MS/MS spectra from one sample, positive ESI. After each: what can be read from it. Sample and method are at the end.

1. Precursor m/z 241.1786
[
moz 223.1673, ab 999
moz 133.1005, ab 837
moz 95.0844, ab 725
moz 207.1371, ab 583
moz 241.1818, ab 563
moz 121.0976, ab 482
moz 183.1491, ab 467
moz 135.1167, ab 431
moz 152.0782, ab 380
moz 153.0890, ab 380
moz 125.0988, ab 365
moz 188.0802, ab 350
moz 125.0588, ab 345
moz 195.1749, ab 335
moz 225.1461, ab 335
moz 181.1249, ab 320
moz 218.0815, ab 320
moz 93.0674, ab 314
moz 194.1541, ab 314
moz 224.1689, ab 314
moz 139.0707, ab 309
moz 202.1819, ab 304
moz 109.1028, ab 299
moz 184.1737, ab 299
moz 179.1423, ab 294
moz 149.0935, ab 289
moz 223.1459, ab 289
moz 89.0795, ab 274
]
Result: Neutral losses: H2O to 223.1673. Low-mass fragments fit 135.1167 C10H15+. Formula: undetermined. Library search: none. Eluted at 4.1 min.

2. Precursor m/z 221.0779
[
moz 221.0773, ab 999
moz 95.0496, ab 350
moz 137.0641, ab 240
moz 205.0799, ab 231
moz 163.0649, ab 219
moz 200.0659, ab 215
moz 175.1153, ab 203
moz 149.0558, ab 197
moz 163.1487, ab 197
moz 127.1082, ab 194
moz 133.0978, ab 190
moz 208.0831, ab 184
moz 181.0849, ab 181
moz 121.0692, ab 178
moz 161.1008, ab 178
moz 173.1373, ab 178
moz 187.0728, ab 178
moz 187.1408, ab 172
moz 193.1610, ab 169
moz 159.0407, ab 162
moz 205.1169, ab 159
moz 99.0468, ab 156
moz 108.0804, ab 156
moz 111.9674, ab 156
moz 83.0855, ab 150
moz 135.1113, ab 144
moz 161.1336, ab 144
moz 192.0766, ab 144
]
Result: Ion formula probably C10H14NaO4+. The call may need more than this one scan. Much of the strong signal is not assigned to this ion. Eluted at 4.1 min.

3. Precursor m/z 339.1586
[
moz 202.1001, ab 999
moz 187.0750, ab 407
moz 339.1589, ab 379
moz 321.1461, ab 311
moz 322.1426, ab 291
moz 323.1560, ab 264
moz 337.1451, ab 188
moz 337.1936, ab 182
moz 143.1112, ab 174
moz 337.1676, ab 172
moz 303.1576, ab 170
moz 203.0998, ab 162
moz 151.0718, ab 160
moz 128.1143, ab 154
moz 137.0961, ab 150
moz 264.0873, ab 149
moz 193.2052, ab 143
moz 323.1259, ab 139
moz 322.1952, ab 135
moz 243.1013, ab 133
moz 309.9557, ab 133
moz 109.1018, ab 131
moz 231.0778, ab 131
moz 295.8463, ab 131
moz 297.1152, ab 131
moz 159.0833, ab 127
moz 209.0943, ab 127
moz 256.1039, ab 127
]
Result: Ion formula probably C21H23O4+. Much of the strong signal is not assigned to this ion. Eluted at 4.1 min.

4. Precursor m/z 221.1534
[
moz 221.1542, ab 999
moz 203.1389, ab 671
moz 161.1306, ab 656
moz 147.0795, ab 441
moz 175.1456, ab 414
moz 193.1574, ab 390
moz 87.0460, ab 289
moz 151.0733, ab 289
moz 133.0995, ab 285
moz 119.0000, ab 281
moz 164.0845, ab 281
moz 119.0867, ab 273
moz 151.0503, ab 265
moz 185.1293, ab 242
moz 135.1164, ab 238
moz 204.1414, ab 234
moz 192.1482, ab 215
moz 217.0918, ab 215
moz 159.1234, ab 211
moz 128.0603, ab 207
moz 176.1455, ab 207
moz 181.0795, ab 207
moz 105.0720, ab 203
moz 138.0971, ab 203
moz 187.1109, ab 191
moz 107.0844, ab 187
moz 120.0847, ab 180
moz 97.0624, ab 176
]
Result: The ion is C14H21O2+. Eluted at 4.2 min.

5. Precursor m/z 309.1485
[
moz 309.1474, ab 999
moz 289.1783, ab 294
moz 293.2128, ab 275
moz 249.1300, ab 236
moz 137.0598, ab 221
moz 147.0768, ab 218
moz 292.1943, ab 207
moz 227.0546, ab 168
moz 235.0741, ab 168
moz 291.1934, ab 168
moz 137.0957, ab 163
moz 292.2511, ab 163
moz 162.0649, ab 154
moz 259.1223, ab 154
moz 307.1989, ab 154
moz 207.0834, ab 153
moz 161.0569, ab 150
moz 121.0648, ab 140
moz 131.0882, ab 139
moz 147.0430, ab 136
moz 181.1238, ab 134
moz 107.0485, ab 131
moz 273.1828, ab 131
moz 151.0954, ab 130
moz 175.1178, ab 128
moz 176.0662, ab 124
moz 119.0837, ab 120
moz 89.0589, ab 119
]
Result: Ion formula probably C20H21O3+. A better scan would help confirm this. Much of the strong signal is not assigned to this ion. Eluted at 4.4 min.

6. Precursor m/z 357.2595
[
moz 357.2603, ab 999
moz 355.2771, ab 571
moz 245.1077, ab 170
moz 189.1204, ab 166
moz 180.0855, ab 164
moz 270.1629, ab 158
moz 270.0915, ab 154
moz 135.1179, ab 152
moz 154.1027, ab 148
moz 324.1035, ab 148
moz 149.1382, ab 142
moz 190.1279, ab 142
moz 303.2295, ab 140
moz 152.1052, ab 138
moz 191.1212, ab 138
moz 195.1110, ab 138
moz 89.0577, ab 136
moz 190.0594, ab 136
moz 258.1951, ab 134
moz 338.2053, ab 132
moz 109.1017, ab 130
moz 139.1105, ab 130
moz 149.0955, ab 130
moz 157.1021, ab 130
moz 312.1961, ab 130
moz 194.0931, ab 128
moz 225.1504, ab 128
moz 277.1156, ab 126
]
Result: Low-mass fragments fit 157.1021 C12H13+, 135.1179 C10H15+, 109.1017 C8H13+. Formula: undetermined. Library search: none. Eluted at 4.4 min.

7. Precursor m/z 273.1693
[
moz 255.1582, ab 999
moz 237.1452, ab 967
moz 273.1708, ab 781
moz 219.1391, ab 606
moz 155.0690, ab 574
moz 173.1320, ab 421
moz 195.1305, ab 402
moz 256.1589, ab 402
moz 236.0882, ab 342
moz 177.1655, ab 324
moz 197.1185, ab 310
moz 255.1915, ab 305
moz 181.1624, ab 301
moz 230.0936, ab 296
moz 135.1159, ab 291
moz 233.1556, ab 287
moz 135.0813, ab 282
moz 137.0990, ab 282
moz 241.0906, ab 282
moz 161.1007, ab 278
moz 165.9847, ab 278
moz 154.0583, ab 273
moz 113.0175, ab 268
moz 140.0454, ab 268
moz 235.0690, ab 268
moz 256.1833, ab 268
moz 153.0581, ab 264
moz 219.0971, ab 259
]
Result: Ion formula probably C14H25O5+. Much of the strong signal is not assigned to this ion. Eluted at 4.4 min.

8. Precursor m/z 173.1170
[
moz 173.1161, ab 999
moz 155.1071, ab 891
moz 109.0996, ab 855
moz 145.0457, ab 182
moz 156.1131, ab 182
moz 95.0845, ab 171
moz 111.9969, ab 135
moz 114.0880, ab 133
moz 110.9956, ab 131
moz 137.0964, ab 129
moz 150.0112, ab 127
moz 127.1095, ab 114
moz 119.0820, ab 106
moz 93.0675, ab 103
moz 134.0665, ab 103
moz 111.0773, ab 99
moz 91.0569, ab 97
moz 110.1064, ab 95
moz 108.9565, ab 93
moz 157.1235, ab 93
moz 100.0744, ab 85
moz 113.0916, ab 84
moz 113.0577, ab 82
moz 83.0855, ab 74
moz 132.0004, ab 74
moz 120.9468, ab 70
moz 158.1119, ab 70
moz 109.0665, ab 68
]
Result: The ion is C9H17O3+. A better scan would help confirm this. Eluted at 4.5 min.

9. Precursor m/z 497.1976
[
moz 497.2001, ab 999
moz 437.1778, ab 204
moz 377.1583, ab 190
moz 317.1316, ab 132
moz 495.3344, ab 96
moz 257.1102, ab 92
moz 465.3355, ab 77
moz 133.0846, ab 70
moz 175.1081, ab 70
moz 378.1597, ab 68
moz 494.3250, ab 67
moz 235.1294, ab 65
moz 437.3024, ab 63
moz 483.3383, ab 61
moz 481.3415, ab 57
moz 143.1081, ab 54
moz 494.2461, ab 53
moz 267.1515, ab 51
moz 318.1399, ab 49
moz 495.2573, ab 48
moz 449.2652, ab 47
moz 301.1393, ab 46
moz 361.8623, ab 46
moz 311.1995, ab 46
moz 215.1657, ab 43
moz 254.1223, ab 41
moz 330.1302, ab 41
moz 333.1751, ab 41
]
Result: Neutral losses: C2H4O2 to 437.1778, C6H12O6 to 317.1316. Formula: undetermined. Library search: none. Eluted at 4.6 min.

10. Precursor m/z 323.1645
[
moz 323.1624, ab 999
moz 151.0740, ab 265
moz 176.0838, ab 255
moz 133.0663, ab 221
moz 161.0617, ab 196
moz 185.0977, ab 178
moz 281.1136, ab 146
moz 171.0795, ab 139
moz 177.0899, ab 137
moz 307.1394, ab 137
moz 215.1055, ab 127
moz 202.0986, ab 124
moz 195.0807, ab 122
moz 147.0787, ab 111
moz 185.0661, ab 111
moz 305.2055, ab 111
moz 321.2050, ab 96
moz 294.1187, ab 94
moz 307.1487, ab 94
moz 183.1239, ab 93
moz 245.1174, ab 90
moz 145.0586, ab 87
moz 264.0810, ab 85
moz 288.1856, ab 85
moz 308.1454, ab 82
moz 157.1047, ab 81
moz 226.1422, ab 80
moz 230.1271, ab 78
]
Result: Ion formula probably C21H23O3+. Eluted at 4.6 min.

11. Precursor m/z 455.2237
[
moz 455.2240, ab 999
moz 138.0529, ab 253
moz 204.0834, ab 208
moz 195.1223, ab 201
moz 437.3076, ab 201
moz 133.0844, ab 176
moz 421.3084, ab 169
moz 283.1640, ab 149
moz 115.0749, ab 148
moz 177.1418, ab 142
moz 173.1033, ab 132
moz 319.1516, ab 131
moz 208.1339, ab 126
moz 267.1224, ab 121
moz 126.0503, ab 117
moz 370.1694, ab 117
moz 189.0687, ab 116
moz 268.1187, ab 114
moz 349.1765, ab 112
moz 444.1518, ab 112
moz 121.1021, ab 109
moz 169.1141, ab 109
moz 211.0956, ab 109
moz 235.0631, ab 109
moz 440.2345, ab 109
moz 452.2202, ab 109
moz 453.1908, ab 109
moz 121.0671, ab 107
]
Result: Ion formula probably C21H36NaO9+. Another ion of the same compound would help confirm this. Eluted at 4.6 min.

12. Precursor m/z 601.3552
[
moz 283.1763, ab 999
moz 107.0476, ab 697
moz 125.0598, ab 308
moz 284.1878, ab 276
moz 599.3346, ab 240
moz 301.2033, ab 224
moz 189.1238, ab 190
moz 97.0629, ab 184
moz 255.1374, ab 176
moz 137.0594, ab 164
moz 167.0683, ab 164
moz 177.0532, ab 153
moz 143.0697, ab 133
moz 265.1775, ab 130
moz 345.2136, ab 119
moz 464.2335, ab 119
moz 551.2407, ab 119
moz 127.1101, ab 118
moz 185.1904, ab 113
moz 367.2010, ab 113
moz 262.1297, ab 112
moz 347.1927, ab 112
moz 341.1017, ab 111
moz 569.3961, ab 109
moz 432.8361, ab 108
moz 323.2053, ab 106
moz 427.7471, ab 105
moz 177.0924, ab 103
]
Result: Ion formula probably C38H49O6+. A better scan would help confirm this. Much of the strong signal is not assigned to this ion. Eluted at 4.7 min.

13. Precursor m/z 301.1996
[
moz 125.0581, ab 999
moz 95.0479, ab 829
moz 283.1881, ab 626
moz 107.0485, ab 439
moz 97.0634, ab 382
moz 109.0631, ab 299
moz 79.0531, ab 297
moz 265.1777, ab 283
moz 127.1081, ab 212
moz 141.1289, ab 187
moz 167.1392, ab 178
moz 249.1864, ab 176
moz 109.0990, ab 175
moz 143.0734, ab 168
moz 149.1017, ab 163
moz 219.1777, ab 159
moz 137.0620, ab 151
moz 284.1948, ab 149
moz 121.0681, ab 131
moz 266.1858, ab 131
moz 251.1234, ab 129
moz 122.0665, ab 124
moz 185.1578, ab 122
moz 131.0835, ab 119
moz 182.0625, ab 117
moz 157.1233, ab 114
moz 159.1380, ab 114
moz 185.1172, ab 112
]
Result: Ion formula probably C16H29O5+. A better scan would help confirm this. Much of the strong signal is not assigned to this ion. Eluted at 4.7 min.

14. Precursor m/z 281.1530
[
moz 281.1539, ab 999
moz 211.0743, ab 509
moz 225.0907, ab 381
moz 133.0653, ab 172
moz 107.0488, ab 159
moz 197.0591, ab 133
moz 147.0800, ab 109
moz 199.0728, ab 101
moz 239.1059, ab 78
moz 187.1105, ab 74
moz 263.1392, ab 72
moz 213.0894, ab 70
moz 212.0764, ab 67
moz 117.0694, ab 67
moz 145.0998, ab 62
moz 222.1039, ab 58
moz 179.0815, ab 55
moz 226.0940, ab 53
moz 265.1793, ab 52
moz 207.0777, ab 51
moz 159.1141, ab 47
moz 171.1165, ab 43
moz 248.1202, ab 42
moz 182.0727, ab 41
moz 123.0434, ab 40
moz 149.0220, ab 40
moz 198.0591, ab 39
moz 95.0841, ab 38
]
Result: C19H21O2+; most likely C19H20O2 as [M+H]+. No structure assigned. Eluted at 4.8 min.
Candidates for C19H20O2 [M+H]+, with the chance of each: Oc1ccc2cc1-c1cc(ccc1O)CCCC=CCC2 (in silico) (0.07) | Oc1ccc2cc1Oc1ccc(cc1)CCCC=CCC2 (0.04) | other (0.89)
Peaks: m/z 107.0488 C7H7O+ | m/z 117.0694 C9H9+ | m/z 123.0434 C7H7O2+ | m/z 133.0653 C9H9O+ | m/z 147.0800 C10H11O+ | m/z 171.1165 C13H15+ | m/z 187.1105 C13H15O+ | m/z 197.0591 C13H9O2+ | m/z 211.0743 C14H11O2+ | m/z 222.1039 C16H14O+• | m/z 225.0907 C15H13O2+ | m/z 239.1059 C16H15O2+ | m/z 281.1539 C19H21O2+ (precursor)

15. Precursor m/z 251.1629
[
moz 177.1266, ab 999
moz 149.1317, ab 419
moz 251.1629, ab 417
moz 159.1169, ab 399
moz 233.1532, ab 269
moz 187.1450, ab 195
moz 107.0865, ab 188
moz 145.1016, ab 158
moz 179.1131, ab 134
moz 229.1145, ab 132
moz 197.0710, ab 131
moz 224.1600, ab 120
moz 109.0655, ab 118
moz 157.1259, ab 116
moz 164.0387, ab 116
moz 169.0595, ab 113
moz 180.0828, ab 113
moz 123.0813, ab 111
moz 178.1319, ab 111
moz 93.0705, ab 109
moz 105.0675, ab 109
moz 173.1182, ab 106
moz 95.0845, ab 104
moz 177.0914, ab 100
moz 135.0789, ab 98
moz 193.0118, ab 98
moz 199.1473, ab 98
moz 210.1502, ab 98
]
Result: Ion formula probably C15H23O3+. Eluted at 4.8 min.
Peaks: m/z 93.0705 C7H9+ | m/z 95.0845 C7H11+ | m/z 107.0865 C8H11+ | m/z 109.0655 C7H9O+ | m/z 123.0813 C8H11O+ | m/z 145.1016 C11H13+ | m/z 149.1317 C11H17+ | m/z 159.1169 C12H15+ | m/z 173.1182 C9H17O3+ | m/z 177.0914 C11H13O2+ | m/z 177.1266 C12H17O+ | m/z 233.1532 C15H21O2+ | m/z 251.1629 C15H23O3+ (precursor)

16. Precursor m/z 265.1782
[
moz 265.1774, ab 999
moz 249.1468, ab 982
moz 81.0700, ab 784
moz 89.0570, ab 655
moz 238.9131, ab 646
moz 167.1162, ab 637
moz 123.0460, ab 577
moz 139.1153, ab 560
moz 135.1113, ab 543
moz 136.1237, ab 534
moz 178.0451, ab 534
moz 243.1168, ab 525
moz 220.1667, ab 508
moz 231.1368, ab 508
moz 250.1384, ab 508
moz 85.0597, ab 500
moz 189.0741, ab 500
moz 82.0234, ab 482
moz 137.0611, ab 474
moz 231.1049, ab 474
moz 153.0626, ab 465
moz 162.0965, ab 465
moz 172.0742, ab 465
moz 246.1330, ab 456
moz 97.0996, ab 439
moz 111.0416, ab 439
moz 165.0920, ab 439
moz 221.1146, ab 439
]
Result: Ion formula probably C14H26NaO3+. Another ion of the same compound would help confirm this. Much of the strong signal is not assigned to this ion. Eluted at 4.9 min.

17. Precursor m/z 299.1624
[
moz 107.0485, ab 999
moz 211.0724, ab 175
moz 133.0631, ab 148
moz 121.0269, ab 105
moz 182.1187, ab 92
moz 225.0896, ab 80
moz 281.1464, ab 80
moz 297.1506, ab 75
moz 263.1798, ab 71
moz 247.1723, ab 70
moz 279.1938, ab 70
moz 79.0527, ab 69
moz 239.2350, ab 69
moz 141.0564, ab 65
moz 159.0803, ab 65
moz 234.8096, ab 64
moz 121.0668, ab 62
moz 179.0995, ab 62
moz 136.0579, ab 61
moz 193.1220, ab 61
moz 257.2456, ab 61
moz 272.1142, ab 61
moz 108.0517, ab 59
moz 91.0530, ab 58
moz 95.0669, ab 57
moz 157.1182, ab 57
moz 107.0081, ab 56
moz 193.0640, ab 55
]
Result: Ion formula probably C17H24NaO3+. Eluted at 4.9 min.
Peaks: m/z 107.0485 C7H7O+ | m/z 121.0269 C5H6NaO2+ | m/z 133.0631 C7H10NaO+ | m/z 159.0803 C11H11O+ | m/z 193.1220 C12H17O2+ | m/z 211.0724 C12H12NaO2+ | m/z 225.0896 C13H14NaO2+

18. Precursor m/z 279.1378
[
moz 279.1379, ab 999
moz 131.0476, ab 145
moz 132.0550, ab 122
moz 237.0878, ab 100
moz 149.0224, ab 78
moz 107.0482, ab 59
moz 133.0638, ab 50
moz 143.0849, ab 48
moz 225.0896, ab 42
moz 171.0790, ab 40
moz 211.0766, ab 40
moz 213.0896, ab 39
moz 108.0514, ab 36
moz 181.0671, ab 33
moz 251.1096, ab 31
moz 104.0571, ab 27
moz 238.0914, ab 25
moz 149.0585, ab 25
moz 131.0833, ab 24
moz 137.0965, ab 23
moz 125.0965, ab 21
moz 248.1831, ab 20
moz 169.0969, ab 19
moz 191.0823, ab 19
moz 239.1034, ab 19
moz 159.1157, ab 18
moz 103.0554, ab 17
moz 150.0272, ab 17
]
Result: Ion formula probably C19H19O2+. Eluted at 5.0 min.

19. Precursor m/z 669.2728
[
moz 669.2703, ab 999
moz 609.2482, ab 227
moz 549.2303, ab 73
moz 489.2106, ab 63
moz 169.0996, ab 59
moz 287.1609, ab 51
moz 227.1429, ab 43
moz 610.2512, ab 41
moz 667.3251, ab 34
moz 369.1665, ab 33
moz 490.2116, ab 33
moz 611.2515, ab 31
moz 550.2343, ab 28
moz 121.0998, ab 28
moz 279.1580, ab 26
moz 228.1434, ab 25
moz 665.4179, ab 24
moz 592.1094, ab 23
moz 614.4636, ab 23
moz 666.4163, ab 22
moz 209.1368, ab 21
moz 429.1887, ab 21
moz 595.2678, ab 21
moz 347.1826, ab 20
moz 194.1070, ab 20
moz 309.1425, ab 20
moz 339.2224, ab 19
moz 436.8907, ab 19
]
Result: Neutral losses: C2H4O2 to 609.2482, C6H12O6 to 489.2106. Formula: undetermined. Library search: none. Eluted at 5.0 min.

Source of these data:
Listed for the study as a whole: Homo sapiens, environmental samples
Mass spectrometer: maXis
Preparation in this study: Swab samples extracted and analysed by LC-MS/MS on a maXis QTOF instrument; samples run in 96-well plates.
This injection: material: house wall surface
Title: Amazon skin and environmental samples
MassIVE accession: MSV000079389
